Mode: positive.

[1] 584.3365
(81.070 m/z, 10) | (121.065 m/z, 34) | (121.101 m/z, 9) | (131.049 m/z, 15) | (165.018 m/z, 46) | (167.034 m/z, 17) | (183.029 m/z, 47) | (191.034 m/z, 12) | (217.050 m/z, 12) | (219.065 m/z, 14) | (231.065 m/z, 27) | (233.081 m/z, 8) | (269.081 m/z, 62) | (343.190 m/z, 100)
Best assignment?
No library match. Formula candidates: C37H46NO5+ 0.52. Under C37H46NO5+: fragment formulas: 343.190 C21H27O4+, 269.081 C16H13O4+, 233.081 C13H13O4+, 231.065 C13H11O4+, 219.065 C12H11O4+, 217.050 C12H9O4+, 191.034 C10H7O4+, 183.029 C8H7O5+, 167.034 C8H7O4+, 165.018 C8H5O4+, 131.049 C9H7O+, 121.101 C9H13+, 121.065 C8H9O+, 81.070 C6H9+. Retention time: 11.7 min.

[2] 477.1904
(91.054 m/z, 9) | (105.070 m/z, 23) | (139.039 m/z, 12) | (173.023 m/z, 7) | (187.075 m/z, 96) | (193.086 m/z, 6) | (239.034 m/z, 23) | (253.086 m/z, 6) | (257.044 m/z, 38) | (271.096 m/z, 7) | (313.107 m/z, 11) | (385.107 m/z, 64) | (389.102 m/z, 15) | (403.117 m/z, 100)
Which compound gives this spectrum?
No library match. No formula scored well. Fragments with one fitting formula: 139.039 C7H7O3+, 105.070 C8H9+, 91.054 C7H7+. Retention time: 11.8 min.

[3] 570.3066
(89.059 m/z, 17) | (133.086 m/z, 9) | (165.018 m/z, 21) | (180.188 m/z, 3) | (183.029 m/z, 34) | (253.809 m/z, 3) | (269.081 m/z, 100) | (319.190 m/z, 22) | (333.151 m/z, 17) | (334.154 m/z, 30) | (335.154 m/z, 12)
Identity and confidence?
Tentative composition C32H44NO8+. Estimated probability 0.55. Retention time: 11.8 min.
Peaks:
  319.190 = C19H27O4+
  269.081 = C16H13O4+
  183.029 = C8H7O5+
  165.018 = C8H5O4+

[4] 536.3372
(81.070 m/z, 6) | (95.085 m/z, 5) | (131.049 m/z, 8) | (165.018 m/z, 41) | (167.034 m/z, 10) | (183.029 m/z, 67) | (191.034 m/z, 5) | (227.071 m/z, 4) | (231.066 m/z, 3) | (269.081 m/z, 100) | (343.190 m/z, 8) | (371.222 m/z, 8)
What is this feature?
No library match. Formula candidates: C33H46NO5+ 0.83. Under C33H46NO5+: assigned ions: 371.222 C23H31O4+, 343.190 C21H27O4+, 269.081 C16H13O4+, 191.034 C10H7O4+, 183.029 C8H7O5+, 167.034 C8H7O4+, 165.018 C8H5O4+, 131.049 C9H7O+, 95.085 C7H11+, 81.070 C6H9+. Retention time: 12.1 min.

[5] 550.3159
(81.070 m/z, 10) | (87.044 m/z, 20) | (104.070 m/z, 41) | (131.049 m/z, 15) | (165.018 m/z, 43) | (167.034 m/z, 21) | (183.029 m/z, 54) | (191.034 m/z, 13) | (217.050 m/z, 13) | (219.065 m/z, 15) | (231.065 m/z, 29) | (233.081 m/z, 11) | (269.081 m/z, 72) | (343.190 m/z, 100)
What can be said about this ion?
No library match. Formula candidates: C33H44NO6+ 0.73. Under C33H44NO6+: fragment formulas: 343.190 C21H27O4+, 269.081 C16H13O4+, 233.081 C13H13O4+, 231.065 C13H11O4+, 219.065 C12H11O4+, 217.050 C12H9O4+, 191.034 C10H7O4+, 183.029 C8H7O5+, 167.034 C8H7O4+, 165.018 C8H5O4+, 131.049 C9H7O+, 104.070 C4H10NO2+, 87.044 C4H7O2+, 81.070 C6H9+. Retention time: 11.4 min.

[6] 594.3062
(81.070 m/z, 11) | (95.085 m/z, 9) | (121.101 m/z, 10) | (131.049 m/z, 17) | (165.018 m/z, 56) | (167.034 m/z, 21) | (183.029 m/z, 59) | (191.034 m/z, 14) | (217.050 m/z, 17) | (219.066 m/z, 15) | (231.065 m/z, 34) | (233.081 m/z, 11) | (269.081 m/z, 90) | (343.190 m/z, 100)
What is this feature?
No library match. Formula candidates: C34H44NO8+ 0.63. Under C34H44NO8+: assigned ions: 343.190 C21H27O4+, 269.081 C16H13O4+, 233.081 C13H13O4+, 231.065 C13H11O4+, 219.066 C12H11O4+, 217.050 C12H9O4+, 191.034 C10H7O4+, 183.029 C8H7O5+, 167.034 C8H7O4+, 165.018 C8H5O4+, 131.049 C9H7O+, 121.101 C9H13+, 95.085 C7H11+, 81.070 C6H9+. Retention time: 11.9 min.

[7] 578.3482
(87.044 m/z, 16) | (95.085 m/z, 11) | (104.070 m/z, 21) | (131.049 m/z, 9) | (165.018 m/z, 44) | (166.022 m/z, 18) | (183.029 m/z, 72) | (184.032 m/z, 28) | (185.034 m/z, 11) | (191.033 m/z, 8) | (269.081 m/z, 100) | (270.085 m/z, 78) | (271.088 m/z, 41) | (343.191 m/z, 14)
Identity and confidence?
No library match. No formula scored well. Fragments with one fitting formula: 104.070 C4H10NO2+, 95.085 C7H11+, 87.044 C4H7O2+. Retention time: 12.1 min.

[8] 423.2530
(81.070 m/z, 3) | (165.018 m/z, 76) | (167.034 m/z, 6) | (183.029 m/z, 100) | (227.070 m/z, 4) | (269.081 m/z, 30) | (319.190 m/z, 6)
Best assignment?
C27H35O4+; most likely C27H34O4 as [M+H]+. No structure assigned. Estimated probability 0.71. Retention time: 11.6 min.
Peaks:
  319.190 = C19H27O4+
  269.081 = C16H13O4+
  227.070 = C14H11O3+
  167.034 = C8H7O4+
  165.018 = C8H5O4+
Candidates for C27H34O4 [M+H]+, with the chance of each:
  11% CCC(C)C(CC=C(C)C)CCc1c(O)cc(O)c2c1OC(c1ccccc1)CC2=O (in silico)
  89% not listed

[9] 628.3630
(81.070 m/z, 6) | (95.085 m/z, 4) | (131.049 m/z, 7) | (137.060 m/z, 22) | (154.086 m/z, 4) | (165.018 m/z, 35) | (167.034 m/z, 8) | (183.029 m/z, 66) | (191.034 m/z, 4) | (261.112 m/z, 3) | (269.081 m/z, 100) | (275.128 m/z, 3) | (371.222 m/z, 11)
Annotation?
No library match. Formula candidates: C39H50NO6+ 0.61. Under C39H50NO6+: fragments: 371.222 C23H31O4+, 269.081 C16H13O4+, 183.029 C8H7O5+, 167.034 C8H7O4+, 165.018 C8H5O4+, 154.086 C8H12NO2+, 137.060 C8H9O2+, 131.049 C9H7O+, 95.085 C7H11+, 81.070 C6H9+. Retention time: 12.2 min.

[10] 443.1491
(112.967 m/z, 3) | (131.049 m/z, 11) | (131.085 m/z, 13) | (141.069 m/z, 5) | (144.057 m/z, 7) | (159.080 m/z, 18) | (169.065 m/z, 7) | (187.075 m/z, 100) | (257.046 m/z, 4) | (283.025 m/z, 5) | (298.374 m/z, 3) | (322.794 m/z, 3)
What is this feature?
C27H23O6+; most likely C27H22O6 as [M+H]+. No structure assigned. A better scan would help confirm this. Estimated probability 0.75. Retention time: 11.6 min.
Peaks:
  187.075 = C12H11O2+
  169.065 = C12H9O+
  159.080 = C11H11O+
  141.069 = C11H9+
  131.085 = C10H11+
  131.049 = C9H7O+

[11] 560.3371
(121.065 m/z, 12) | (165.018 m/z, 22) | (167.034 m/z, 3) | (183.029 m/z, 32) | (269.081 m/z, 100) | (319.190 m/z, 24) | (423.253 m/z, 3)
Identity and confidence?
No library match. Formula candidates: C35H46NO5+ 0.75. Under C35H46NO5+: main product ions: 319.190 C19H27O4+, 269.081 C16H13O4+, 183.029 C8H7O5+, 165.018 C8H5O4+, 121.065 C8H9O+. Retention time: 12.0 min.

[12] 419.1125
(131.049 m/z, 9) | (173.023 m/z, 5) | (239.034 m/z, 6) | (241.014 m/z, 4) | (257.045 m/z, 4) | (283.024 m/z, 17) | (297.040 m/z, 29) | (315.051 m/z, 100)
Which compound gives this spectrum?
C24H19O7+; most likely C24H18O7 as [M+H]+. No structure assigned. Estimated probability 0.84. Retention time: 11.3 min.
Peaks:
  315.051 = C16H11O7+
  257.045 = C14H9O5+
  131.049 = C9H7O+

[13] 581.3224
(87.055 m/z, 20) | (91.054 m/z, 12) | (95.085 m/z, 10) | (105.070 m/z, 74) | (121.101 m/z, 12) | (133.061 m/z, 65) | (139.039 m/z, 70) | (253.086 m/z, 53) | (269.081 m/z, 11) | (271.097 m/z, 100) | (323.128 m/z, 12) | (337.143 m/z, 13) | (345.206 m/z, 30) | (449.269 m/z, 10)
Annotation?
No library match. Formula candidates: C33H45N2O7+ 0.36. Fragments with one fitting formula: 139.039 C7H7O3+, 121.101 C9H13+, 105.070 C8H9+, 95.085 C7H11+, 91.054 C7H7+, 87.055 C3H7N2O+. Retention time: 12.1 min.

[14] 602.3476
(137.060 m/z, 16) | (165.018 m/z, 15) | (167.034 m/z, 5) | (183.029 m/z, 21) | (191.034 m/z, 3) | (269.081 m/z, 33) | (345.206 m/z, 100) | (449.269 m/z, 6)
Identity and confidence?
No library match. Formula candidates: C37H48NO6+ 0.69. Under C37H48NO6+: assigned ions: 449.269 C29H37O4+, 345.206 C21H29O4+, 269.081 C16H13O4+, 183.029 C8H7O5+, 167.034 C8H7O4+, 165.018 C8H5O4+, 137.060 C8H9O2+. Retention time: 12.0 min.

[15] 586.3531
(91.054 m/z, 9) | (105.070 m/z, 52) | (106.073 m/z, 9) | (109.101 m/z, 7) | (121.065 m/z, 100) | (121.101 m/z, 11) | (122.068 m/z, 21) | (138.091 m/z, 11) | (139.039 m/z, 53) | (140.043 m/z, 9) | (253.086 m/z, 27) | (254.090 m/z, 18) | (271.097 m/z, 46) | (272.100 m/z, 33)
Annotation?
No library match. No formula scored well. Fragments with one fitting formula: 139.039 C7H7O3+, 138.091 C8H12NO+, 121.101 C9H13+, 121.065 C8H9O+, 109.101 C8H13+, 105.070 C8H9+, 91.054 C7H7+. Retention time: 11.8 min.

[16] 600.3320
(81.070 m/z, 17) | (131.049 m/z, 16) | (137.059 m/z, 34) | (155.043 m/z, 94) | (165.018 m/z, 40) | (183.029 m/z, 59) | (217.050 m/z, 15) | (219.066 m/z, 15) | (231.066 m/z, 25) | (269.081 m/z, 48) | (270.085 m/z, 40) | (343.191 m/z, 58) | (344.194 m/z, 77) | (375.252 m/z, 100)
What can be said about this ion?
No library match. No formula scored well. Fragments with one fitting formula: 81.070 C6H9+. Retention time: 11.5 min.

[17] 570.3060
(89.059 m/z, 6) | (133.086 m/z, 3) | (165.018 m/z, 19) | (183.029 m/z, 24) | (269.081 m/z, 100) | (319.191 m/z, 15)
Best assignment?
Tentative composition C32H44NO8+. Estimated probability 0.55. Retention time: 12.2 min.
Peaks:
  319.191 = C19H27O4+
  269.081 = C16H13O4+
  183.029 = C8H7O5+
  165.018 = C8H5O4+

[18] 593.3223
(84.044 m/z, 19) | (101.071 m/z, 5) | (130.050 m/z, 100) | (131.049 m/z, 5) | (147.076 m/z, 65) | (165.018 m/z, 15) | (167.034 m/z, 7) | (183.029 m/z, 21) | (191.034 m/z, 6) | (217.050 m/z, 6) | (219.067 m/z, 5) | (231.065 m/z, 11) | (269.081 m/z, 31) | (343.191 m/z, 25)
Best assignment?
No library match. Formula candidates: C34H45N2O7+ 0.29. Fragments with one fitting formula: 147.076 C5H11N2O3+, 130.050 C5H8NO3+, 84.044 C4H6NO+. Possible markers: 84.044 (glutamate or glutamine fragment). Retention time: 12.0 min.

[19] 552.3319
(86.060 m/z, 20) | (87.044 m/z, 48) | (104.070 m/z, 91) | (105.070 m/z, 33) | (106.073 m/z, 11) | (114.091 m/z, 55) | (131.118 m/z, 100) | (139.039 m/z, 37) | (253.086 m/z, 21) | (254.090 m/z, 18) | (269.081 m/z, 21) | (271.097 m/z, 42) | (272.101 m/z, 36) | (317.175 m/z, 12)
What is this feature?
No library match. No formula scored well. Fragments with one fitting formula: 139.039 C7H7O3+, 131.118 C6H15N2O+, 114.091 C6H12NO+, 105.070 C8H9+, 104.070 C4H10NO2+, 87.044 C4H7O2+, 86.060 C4H8NO+. Retention time: 11.4 min.

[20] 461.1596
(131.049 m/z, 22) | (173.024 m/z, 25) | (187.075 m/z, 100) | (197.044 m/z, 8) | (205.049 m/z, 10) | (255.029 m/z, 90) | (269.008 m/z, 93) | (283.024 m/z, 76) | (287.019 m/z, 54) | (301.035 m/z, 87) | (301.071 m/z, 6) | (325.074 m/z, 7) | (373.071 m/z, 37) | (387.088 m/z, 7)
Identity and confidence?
Tentative composition C27H25O7+. A better scan would help confirm this. Estimated probability 0.73. Retention time: 12.1 min.
Peaks:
  373.071 = C22H13O6+ (loss of C5H12O)
  301.071 = C16H13O6+
  301.035 = C15H9O7+
  205.049 = C11H9O4+
  197.044 = C9H9O5+
  187.075 = C12H11O2+
  131.049 = C9H7O+

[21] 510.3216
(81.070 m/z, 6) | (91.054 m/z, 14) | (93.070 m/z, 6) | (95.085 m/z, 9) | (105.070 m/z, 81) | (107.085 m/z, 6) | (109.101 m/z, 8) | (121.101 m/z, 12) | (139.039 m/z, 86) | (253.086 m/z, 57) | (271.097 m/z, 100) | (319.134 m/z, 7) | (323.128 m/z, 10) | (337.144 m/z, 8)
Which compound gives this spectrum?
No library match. Formula candidates: C31H44NO5+ 0.84. Under C31H44NO5+: peaks explained: 337.144 C21H21O4+, 323.128 C20H19O4+, 271.097 C16H15O4+, 253.086 C16H13O3+, 139.039 C7H7O3+, 121.101 C9H13+, 109.101 C8H13+, 107.085 C8H11+, 105.070 C8H9+, 95.085 C7H11+, 93.070 C7H9+, 91.054 C7H7+, 81.070 C6H9+. Retention time: 11.4 min.

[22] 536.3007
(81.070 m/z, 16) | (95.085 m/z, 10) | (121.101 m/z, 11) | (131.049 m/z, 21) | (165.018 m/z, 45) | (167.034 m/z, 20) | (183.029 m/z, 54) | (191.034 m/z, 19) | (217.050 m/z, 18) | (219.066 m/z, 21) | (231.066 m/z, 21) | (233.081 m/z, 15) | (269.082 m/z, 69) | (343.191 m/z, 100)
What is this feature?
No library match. Formula candidates: C27H47NNaO6S+ 0.09. Fragments with one fitting formula: 121.101 C9H13+, 95.085 C7H11+, 81.070 C6H9+. Retention time: 11.4 min.

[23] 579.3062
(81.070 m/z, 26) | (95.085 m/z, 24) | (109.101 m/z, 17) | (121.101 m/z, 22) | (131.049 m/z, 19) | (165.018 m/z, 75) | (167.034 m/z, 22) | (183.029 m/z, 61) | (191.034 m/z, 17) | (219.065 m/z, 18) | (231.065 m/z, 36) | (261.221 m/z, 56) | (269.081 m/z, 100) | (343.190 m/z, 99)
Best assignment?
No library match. Formula candidates: C33H43N2O7+ 0.32. Fragments with one fitting formula: 121.101 C9H13+, 109.101 C8H13+, 95.085 C7H11+, 81.070 C6H9+. Retention time: 11.5 min.

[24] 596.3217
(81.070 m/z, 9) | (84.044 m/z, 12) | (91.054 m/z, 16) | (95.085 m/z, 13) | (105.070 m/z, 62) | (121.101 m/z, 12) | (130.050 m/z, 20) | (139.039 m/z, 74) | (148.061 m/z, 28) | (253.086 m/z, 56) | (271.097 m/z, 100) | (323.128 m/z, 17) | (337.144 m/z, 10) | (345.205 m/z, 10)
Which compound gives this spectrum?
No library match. No formula scored well. Fragments with one fitting formula: 148.061 C5H10NO4+, 139.039 C7H7O3+, 130.050 C5H8NO3+, 121.101 C9H13+, 105.070 C8H9+, 95.085 C7H11+, 91.054 C7H7+, 84.044 C4H6NO+, 81.070 C6H9+. Possible markers: 91.054 (benzyl or tropylium). Retention time: 12.0 min.

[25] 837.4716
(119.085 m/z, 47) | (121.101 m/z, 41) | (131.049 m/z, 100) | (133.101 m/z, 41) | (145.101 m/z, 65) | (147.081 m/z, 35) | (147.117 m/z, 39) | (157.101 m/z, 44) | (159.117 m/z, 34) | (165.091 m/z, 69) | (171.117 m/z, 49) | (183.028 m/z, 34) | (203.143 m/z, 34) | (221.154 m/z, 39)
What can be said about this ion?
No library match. No formula scored well. Fragments with one fitting formula: 171.117 C13H15+, 165.091 C10H13O2+, 159.117 C12H15+, 157.101 C12H13+, 147.117 C11H15+, 145.101 C11H13+, 133.101 C10H13+, 121.101 C9H13+, 119.085 C9H11+. Retention time: 12.1 min.

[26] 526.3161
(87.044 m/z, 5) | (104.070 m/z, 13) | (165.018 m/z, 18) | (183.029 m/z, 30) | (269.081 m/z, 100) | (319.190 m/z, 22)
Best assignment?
Tentative composition C31H44NO6+. Estimated probability 0.71. Retention time: 11.6 min.
Peaks:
  319.190 = C19H27O4+
  269.081 = C16H13O4+
  183.029 = C8H7O5+
  165.018 = C8H5O4+
  104.070 = C4H10NO2+
  87.044 = C4H7O2+

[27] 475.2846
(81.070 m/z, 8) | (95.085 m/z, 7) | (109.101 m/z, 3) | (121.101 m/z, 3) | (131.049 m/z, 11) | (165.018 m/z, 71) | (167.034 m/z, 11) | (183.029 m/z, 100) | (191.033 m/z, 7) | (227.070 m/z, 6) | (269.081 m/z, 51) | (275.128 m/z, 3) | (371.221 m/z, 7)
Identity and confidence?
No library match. No formula scored well. Fragments with one fitting formula: 95.085 C7H11+, 81.070 C6H9+. Retention time: 12.1 min.

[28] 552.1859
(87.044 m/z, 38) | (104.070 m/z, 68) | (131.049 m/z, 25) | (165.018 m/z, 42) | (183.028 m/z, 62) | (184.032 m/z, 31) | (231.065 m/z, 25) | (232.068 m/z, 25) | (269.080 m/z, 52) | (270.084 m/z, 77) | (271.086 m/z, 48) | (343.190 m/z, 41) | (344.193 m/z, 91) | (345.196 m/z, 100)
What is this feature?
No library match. No formula scored well. Fragments with one fitting formula: 104.070 C4H10NO2+, 87.044 C4H7O2+. Retention time: 11.3 min.

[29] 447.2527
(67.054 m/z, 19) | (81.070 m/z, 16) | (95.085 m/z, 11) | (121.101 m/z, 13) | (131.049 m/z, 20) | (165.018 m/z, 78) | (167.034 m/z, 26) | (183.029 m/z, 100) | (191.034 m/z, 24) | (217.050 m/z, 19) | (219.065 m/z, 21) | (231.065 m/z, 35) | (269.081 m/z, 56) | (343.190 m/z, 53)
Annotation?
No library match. Formula candidates: C21H39N2O6S+ 0.16. Fragments with one fitting formula: 121.101 C9H13+, 95.085 C7H11+, 81.070 C6H9+, 67.054 C5H7+. Retention time: 11.3 min.

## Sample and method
Species: Piper
Instrument: Orbitrap ID-X
Preparation in this study: Leaf tissue extracted with ethanol/water (75:25); LC-HRMS on Orbitrap ID-X, dd-MS2 acquisition, 1 uL injection.
Study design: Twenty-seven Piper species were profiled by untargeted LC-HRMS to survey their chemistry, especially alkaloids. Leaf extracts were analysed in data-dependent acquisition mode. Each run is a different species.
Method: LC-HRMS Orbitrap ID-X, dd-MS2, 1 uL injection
Extract: ethanol/water 75:25
Material: leaf
Data set: Piper Plants LC-HRMS Screening
Repository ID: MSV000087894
